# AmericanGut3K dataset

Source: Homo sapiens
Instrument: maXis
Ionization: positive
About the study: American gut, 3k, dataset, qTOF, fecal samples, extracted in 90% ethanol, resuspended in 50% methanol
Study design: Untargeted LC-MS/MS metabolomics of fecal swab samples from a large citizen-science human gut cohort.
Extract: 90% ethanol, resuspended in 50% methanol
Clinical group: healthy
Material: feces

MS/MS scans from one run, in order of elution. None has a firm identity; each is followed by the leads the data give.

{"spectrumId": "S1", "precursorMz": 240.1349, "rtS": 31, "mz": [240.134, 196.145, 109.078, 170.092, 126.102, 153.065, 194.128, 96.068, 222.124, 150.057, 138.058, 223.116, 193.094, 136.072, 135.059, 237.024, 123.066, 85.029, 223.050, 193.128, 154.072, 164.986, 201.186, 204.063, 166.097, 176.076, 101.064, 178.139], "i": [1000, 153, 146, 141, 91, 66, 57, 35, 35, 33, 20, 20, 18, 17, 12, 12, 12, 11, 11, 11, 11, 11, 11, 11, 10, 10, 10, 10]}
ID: Likely formula C11H17N3O3 ([M+H]+, ion C11H18N3O3+).
Peaks: m/z 240.134 precursor; m/z 222.124 C11H16N3O2+ (loss of H2O); m/z 196.145 C10H18N3O+ (loss of CO2); m/z 194.128 C10H16N3O+ (loss of CH2O2); m/z 170.092 C7H12N3O2+ (loss of C4H6O); m/z 166.097 C8H12N3O+ (loss of C3H6O2); m/z 136.072 C3H10N3O3+ (loss of C8H8); m/z 85.029 C4H5O2+ (loss of C7H13N3O)

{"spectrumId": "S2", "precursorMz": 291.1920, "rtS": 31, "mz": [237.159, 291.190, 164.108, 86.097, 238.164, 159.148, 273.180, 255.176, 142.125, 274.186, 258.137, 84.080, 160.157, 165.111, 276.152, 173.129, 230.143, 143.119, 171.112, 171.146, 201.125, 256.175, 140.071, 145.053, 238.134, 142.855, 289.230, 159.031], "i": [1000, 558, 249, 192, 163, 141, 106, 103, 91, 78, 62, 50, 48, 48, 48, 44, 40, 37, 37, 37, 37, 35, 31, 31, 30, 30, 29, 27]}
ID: By mass alone: 86.097 C5H12N+. Commonly read as 86.097 (leucine or isoleucine immonium), though other structures fit.

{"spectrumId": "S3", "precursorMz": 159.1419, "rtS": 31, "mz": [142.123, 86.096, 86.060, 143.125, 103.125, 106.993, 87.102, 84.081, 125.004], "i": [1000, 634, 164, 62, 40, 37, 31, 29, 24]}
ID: Unknown.

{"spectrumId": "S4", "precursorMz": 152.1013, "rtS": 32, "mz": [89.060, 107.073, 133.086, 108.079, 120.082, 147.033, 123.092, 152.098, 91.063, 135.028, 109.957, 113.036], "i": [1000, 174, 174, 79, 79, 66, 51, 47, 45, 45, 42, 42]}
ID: Not annotated.

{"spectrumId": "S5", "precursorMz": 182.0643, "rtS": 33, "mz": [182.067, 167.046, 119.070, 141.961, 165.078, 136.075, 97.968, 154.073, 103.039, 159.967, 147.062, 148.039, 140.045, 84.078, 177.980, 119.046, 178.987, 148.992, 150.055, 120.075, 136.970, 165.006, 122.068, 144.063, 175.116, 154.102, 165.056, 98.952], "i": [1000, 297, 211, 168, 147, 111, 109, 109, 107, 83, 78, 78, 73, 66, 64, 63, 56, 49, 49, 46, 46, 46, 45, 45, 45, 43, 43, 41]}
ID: By mass alone: 136.075 C8H10NO+, 119.070 C5H11O3+. Commonly read as 136.075 (tyrosine immonium), though other structures fit.

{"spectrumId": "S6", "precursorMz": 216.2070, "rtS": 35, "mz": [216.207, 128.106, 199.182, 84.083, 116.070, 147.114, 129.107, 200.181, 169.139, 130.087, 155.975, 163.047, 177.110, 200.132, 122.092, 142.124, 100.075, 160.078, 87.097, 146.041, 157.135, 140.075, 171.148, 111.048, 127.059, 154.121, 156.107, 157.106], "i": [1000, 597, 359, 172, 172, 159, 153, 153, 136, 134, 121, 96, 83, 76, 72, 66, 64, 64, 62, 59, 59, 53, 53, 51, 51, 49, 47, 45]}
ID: Likely formula C11H25N3O ([M+H]+, ion C11H26N3O+).

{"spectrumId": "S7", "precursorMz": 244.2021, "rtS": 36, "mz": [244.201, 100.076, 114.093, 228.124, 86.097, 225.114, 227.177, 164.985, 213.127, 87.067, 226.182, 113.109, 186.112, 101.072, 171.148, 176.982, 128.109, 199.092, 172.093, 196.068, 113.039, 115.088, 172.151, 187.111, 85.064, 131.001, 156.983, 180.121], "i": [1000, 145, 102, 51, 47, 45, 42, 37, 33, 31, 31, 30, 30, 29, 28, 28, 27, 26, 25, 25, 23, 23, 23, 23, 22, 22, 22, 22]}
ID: Best ion formula, uncertain: C12H26N3O2+.

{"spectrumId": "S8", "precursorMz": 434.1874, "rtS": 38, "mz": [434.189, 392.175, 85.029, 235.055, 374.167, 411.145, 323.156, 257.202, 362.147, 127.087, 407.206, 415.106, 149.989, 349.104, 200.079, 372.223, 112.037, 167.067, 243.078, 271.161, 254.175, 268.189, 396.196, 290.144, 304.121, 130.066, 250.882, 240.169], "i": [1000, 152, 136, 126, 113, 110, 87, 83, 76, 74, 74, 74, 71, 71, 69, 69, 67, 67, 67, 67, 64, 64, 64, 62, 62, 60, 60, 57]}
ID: Best ion formula, uncertain: C23H29N3NaO2S+. This scan alone may not settle the call.
Peaks: m/z 434.189 precursor; m/z 374.167 C21H25N3NaS+ (loss of C2H4O2); m/z 323.156 C18H24N2NaS+ (loss of C5H5NO2); m/z 290.144 C14H23N2NaOS+•; m/z 257.202 C17H25N2+ (loss of C6H4NNaO2S); m/z 254.175 C15H23N2Na+•; m/z 243.078 C16H12NaO+ (loss of C7H17N3OS); m/z 200.079 C9H11N3NaO+; m/z 130.066 C9H8N+; m/z 127.087 C6H11N2O+; m/z 112.037 C3H7NNaO2+; m/z 85.029 C4H5O2+
